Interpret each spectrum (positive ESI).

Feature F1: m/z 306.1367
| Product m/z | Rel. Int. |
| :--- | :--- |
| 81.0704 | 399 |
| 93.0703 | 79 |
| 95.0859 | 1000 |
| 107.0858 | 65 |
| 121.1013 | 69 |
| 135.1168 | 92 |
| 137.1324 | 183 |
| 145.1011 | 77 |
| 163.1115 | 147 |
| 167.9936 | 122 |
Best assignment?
Best ion formula, uncertain: C13H24NO5S+. (p = 0.90). RT = 238 s.
Assigned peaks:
  163.1115 C11H15O+ loss of C2H9NO4S
  145.1011 C11H13+ loss of C2H11NO5S
  137.1324 C10H17+ loss of C3H7NO5S
  135.1168 C10H15+ loss of C3H9NO5S
  121.1013 C9H13+ loss of C4H11NO5S
  107.0858 C8H11+ loss of C5H13NO5S
  95.0859 C7H11+
  93.0703 C7H9+
  81.0704 C6H9+

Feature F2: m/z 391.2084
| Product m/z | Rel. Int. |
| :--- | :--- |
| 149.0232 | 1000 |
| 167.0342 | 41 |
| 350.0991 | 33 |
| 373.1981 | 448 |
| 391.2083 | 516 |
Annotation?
Best ion formula, uncertain: C20H32NaO6+. (p = 0.67). RT = 238 s.
Assigned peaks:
  391.2083 precursor
  373.1981 C20H30NaO5+ loss of H2O
  167.0342 C8H7O4+
  149.0232 C8H5O3+

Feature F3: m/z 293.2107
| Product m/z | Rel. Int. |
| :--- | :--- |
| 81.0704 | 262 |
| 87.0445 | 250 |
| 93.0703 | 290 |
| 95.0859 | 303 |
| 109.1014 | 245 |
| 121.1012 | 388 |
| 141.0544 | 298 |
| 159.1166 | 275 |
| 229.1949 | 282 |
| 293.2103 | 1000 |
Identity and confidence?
Tentatively the lipid FA 18:4;O (C18H28O3, [M+H]+). (p = 0.61). RT = 274 s.
Assigned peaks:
  293.2103 precursor
  229.1949 C17H25+ loss of CH2O2 + H2O
  159.1166 C12H15+ loss of C6H14O3
  141.0544 C7H9O3+ loss of C11H20
  121.1012 C9H13+ loss of C9H16O3
  109.1014 C8H13+ loss of C10H16O3
  95.0859 C7H11+ loss of C11H18O3
  93.0703 C7H9+
  87.0445 C4H7O2+
  81.0704 C6H9+

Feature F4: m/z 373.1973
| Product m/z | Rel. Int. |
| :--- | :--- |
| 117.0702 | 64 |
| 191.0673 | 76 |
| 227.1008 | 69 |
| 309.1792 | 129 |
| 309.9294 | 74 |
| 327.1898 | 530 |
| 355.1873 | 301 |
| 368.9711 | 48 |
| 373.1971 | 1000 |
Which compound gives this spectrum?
The ion is C20H30NaO5+. A better scan would help confirm this. RT = 274 s

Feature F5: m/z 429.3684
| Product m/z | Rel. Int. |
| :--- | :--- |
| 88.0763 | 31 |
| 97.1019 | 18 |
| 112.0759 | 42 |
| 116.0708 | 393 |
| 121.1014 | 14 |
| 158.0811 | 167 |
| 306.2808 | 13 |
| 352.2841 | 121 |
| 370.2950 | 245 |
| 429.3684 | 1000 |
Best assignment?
Best ion formula, uncertain: C24H49N2O4+. Class: Carboxylic acids and derivatives. (p = 0.69). RT = 279 s.
Assigned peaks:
  429.3684 precursor
  370.2950 C21H40NO4+ loss of C3H9N
  158.0811 C7H12NO3+
  116.0708 C5H10NO2+
  112.0759 C6H10NO+
  97.1019 C7H13+
  88.0763 C4H10NO+

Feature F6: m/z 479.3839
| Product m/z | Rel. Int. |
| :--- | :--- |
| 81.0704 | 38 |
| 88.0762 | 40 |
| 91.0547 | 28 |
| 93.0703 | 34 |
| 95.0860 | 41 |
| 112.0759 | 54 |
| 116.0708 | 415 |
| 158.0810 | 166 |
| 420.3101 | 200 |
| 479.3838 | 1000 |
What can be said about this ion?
Best ion formula, uncertain: C28H51N2O4+. (p = 0.88). RT = 282 s.
Assigned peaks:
  479.3838 precursor
  158.0810 C7H12NO3+
  116.0708 C5H10NO2+
  112.0759 C6H10NO+
  95.0860 C7H11+
  93.0703 C7H9+
  91.0547 C7H7+
  88.0762 C4H10NO+
  81.0704 C6H9+

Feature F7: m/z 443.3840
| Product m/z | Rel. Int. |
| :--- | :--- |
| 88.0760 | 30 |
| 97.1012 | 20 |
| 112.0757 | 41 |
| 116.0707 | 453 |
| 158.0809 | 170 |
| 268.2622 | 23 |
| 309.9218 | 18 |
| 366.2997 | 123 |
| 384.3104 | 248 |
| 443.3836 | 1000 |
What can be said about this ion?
Candidate ion formulas, none certain: C25H51N2O4+ 0.85. If right, neutral C25H50N2O4, [M+H]+. Under C25H51N2O4+: peaks explained: 384.3104 C22H42NO4+, 158.0809 C7H12NO3+, 116.0707 C5H10NO2+, 112.0757 C6H10NO+, 97.1012 C7H13+, 88.0760 C4H10NO+. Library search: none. RT = 289 s

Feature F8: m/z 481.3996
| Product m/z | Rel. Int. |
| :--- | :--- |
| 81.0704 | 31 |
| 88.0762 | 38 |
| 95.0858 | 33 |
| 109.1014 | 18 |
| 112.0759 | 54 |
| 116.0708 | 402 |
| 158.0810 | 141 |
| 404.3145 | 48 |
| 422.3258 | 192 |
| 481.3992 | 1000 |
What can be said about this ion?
Best ion formula, uncertain: C28H53N2O4+. (p = 0.77). RT = 291 s.
Assigned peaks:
  481.3992 precursor
  158.0810 C7H12NO3+
  116.0708 C5H10NO2+
  112.0759 C6H10NO+
  109.1014 C8H13+
  95.0858 C7H11+
  88.0762 C4H10NO+
  81.0704 C6H9+

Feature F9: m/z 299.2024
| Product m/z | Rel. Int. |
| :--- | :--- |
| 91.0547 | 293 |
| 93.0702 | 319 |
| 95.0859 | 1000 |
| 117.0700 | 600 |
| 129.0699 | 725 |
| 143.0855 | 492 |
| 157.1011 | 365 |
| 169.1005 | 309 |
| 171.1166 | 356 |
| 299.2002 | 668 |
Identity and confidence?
No confident formula. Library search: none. RT = 292 s

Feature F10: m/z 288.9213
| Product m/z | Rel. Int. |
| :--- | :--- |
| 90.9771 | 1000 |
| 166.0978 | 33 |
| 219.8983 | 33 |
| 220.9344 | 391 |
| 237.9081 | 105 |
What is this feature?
Likely inorganic or metal-containing ion. (p = 0.80). RT = 300 s

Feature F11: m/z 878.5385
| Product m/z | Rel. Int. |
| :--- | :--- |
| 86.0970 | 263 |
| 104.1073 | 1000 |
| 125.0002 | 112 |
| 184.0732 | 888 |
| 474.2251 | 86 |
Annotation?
No confident formula. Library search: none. RT = 310 s

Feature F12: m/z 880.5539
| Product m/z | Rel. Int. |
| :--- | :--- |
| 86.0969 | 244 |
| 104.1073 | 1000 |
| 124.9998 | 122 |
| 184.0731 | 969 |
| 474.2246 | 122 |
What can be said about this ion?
No confident formula. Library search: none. RT = 317 s

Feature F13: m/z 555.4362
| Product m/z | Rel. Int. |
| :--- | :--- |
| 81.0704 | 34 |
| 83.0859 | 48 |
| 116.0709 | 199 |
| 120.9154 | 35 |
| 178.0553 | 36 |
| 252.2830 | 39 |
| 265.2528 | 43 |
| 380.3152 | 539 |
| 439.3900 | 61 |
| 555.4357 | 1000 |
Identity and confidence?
The ion is C31H59N2O6+. RT = 317 s

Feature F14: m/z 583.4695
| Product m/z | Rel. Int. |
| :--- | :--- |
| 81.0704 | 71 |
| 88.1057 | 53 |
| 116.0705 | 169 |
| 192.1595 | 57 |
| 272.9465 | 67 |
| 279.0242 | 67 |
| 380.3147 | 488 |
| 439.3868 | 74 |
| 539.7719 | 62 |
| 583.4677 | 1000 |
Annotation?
No confident formula. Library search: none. RT = 318 s

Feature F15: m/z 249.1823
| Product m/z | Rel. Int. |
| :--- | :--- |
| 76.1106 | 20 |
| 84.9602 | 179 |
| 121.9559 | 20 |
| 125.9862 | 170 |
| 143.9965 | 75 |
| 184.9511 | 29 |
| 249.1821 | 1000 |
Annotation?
The ion is C14H26NaO2+. Another ion of the same compound would help confirm this. RT = 328 s

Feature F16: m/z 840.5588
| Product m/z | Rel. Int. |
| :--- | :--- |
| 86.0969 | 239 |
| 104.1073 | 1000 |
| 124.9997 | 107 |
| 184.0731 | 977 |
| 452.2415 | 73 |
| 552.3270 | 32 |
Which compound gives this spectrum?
No confident formula. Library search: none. RT = 332 s

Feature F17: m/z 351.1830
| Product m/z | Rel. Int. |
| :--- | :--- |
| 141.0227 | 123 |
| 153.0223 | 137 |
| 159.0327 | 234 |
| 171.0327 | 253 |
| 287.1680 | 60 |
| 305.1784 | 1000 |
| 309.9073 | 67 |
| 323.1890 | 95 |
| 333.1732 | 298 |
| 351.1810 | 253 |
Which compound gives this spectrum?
Neutral losses: H2O to 333.1732, CH2O2 to 305.1784. Candidate ion formulas, none certain: C19H28ClN2O2+ 0.55; C16H31O6S+ 0.25; C18H28N2O3P+ 0.19. If right, neutral C19H27ClN2O2, [M+H]+. Under C19H28ClN2O2+: main product ions: 333.1732 C19H26ClN2O+, 323.1890 C18H28ClN2O+, 305.1784 C18H26ClN2+, 171.0327 C7H8ClN2O+, 159.0327 C6H8ClN2O+, 153.0223 C7H6ClN2+. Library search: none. RT = 337 s

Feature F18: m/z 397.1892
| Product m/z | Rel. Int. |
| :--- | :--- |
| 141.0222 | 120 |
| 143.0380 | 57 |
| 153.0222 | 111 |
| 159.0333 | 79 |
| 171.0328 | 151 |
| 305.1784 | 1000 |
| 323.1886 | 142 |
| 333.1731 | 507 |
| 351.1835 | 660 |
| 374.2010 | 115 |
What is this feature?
Neutral losses: CH2O2 + H2O to 333.1731. Candidate ion formulas, none certain: C17H33O8S+ 0.13. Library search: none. RT = 338 s

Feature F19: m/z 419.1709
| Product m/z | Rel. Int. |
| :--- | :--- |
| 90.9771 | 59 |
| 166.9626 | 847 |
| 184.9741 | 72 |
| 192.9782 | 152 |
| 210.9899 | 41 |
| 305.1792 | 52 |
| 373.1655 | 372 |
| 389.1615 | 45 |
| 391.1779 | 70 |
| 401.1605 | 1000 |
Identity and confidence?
Neutral losses: H2O to 401.1605, CH2O2 to 373.1655. Candidate ion formulas, none certain: C17H32NaO8S+ 0.18. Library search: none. RT = 338 s

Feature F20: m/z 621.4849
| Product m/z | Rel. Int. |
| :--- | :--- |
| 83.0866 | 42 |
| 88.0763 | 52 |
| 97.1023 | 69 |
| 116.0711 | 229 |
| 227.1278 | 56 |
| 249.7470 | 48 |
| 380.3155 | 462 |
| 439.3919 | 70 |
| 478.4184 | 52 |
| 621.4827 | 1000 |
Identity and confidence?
No confident formula. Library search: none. RT = 339 s

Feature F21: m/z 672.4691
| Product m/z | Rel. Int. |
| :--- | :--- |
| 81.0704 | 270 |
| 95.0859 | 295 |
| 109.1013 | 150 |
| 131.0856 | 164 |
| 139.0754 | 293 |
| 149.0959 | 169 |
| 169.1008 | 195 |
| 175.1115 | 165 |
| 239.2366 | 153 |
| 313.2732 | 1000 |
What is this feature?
No confident formula. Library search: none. RT = 340 s

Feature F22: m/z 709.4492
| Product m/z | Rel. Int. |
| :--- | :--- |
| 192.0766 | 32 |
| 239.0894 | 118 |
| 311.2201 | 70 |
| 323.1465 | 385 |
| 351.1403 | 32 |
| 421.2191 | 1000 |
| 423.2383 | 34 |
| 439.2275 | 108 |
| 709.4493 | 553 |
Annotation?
No confident formula. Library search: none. RT = 342 s

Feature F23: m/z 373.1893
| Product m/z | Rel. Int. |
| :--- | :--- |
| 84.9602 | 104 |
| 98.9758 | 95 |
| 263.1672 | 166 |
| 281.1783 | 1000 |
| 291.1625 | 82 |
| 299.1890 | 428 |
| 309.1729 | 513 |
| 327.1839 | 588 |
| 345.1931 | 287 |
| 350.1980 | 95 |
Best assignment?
Likely calcium adduct ion: CaC17H33O6+. (p = 0.61). RT = 346 s

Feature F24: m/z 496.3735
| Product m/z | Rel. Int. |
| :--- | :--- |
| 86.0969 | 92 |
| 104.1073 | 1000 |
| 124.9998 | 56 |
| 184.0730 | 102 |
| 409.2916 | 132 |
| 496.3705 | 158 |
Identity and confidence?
Likely the lipid LPC O-17:0 (C25H54NO6P, [M+H]+). (p = 0.80). RT = 373 s.
Assigned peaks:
  184.0730 C5H15NO4P+
  124.9998 C2H6O4P+
  104.1073 C5H14NO+
  86.0969 C5H12N+

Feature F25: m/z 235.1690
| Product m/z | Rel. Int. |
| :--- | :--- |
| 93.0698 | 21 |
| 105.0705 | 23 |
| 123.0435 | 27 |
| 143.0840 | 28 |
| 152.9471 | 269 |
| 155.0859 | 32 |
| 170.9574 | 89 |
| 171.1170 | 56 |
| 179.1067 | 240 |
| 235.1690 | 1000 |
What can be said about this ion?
Best ion formula, uncertain: C15H23O2+. RT = 377 s

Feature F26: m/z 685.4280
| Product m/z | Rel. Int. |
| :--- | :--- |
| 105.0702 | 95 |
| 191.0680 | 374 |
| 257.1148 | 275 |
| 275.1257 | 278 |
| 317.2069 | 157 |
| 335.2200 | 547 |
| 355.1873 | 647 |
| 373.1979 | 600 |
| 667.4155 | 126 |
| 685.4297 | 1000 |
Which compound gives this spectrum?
Best ion formula, uncertain: C38H62NaO9+. RT = 378 s

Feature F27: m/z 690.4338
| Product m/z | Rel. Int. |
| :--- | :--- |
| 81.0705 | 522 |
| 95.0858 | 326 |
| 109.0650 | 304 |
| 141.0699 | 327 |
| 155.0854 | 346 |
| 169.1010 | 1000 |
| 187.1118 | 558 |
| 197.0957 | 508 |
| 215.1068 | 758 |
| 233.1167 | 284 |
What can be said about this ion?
No confident formula. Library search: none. RT = 379 s

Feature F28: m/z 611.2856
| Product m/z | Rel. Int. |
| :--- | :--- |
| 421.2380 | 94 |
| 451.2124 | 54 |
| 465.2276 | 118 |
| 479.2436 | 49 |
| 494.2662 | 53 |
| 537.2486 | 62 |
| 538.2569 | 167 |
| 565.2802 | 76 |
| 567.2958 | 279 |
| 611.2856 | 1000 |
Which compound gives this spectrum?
C35H39N4O6+; most likely C35H38N4O6 as [M+H]+. No structure assigned. (p = 0.97). RT = 381 s.
Assigned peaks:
  611.2856 precursor
  565.2802 C34H37N4O4+ loss of CH2O2
  538.2569 C32H34N4O4+•
  465.2276 C28H33O6+ loss of C7H6N4
  421.2380 C27H33O4+ loss of C8H6N4O2
Candidates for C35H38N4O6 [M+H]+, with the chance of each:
  CCC1=C(C)C2=NC1=CC1=NC(=C(CC(=O)OC)C3=NC(=CC4=NC(=C2)C(CC)=C4C)C(C)C3CCC(=O)O)C(C(=O)O)=C1C (in silico), p=6%
  CCC1c2cc3[nH]c4c(c3C)C(=O)C(C(=O)O)c4c3nc(cc4[nH]c(cc(n2)C1C)c(C(C)=O)c4C)C(C)C3CCC(=O)OC, p=6%
  something else, p=88%

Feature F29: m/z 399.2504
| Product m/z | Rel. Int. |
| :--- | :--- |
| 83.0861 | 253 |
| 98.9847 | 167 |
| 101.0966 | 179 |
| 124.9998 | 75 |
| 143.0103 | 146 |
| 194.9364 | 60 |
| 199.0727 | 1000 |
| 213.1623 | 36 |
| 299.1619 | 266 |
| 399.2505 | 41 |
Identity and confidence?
[M+H]+ of C18H39O7P, probably Tri(butoxyethyl)phosphate, CCCCOCCOP(=O)(OCCOCCCC)OCCOCCCC. (p = 0.89). RT = 387 s.
Assigned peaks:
  399.2505 precursor
  299.1619 C12H28O6P+ (*OP(=O)(OCCOCCCC)OCCOCCCC)
  199.0727 C6H16O5P+
  143.0103 C2H8O5P+
  124.9998 C2H6O4P+
  101.0966 C6H13O+ (*CCOCCCC)
  98.9847 H4O4P+
  83.0861 C6H11+
Candidates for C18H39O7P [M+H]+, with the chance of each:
  Tri(butoxyethyl)phosphate, CCCCOCCOP(=O)(OCCOCCCC)OCCOCCCC, p=89%
  something else, p=11%

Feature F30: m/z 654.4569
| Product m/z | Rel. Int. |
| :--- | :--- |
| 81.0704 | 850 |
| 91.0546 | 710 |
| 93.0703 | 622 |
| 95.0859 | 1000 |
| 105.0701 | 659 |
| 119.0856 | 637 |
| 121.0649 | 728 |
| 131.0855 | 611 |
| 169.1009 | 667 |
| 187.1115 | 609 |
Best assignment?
Best ion formula, uncertain: C36H64NO9+. Another ion of the same compound would help confirm this. (p = 0.67). RT = 387 s.
Assigned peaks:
  187.1115 C13H15O+
  169.1009 C13H13+
  131.0855 C10H11+
  121.0649 C8H9O+
  119.0856 C9H11+
  105.0701 C8H9+
  95.0859 C7H11+
  93.0703 C7H9+
  91.0546 C7H7+
  81.0704 C6H9+

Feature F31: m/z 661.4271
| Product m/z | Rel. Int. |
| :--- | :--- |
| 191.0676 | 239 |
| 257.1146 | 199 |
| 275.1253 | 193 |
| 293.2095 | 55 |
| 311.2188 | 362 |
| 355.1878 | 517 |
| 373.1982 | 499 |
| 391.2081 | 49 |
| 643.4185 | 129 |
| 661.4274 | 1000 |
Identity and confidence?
C36H62NaO9+; most likely C36H62O9 as [M+Na]+. No structure assigned. (p = 0.82). RT = 389 s.
Assigned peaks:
  661.4274 precursor
  643.4185 C36H60NaO8+ loss of H2O
  373.1982 C20H30NaO5+
  355.1878 C20H28NaO4+
  293.2095 C16H30NaO3+
  275.1253 C14H20NaO4+
  257.1146 C14H18NaO3+
  191.0676 C9H12NaO3+

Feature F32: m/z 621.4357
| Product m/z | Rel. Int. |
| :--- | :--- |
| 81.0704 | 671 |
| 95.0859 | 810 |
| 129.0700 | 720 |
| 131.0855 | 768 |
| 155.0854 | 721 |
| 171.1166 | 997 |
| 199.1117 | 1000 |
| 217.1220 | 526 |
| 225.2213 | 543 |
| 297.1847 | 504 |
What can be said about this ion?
Best ion formula, uncertain: C36H61O8+. RT = 390 s.
Assigned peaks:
  297.1847 C20H25O2+
  225.2213 C15H29O+
  217.1220 C14H17O2+
  199.1117 C14H15O+
  171.1166 C13H15+
  155.0854 C12H11+
  131.0855 C10H11+
  129.0700 C10H9+
  95.0859 C7H11+
  81.0704 C6H9+

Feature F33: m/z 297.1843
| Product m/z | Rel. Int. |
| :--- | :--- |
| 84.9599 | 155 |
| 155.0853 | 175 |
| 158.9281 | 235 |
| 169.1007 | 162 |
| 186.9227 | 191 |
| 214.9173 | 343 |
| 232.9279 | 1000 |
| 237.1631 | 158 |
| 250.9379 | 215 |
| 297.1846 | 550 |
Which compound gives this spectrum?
Best ion formula, uncertain: C20H25O2+. Some main peaks are unassigned, so the spectrum may be mixed. RT = 390 s

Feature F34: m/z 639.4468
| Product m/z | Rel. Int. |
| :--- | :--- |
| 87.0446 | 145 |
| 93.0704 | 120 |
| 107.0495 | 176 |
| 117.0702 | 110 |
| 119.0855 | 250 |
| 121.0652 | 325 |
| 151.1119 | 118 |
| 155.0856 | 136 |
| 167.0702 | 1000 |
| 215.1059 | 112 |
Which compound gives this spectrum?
Candidate ion formulas, none certain: C36H63O9+ 0.69. If right, neutral C36H62O9, [M+H]+. Under C36H63O9+: assigned ions: 167.0702 C9H11O3+, 155.0856 C12H11+, 151.1119 C10H15O+, 121.0652 C8H9O+, 119.0855 C9H11+, 117.0702 C9H9+, 107.0495 C7H7O+, 93.0704 C7H9+, 87.0446 C4H7O2+. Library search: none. RT = 397 s

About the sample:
Organism or sample type: Stachytarpheta cayennensis
Mass spectrometer: Q Exactive
Latitude and longitude as deposited: 21.64 N, 158.07 W
Material: plant
Method: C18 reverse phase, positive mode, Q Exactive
Extract: methanol-water (4:1)
Project: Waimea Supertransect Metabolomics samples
